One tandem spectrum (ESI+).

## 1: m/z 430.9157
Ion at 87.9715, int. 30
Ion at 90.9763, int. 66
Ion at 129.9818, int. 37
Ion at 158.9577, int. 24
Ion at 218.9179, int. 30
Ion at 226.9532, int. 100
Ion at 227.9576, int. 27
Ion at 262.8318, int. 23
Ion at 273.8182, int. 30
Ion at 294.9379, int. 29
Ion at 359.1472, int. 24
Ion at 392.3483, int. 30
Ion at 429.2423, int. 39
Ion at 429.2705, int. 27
Reads as inorganic or metal-containing ion. This scan alone may not settle the call. RT = 9.7 min

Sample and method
Instrument: maXis
Study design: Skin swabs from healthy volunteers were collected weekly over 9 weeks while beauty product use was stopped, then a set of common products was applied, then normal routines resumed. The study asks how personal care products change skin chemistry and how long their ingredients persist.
Sample metadata: run type: blank; method: C18 positive ESI, maXis Q-TOF
Project: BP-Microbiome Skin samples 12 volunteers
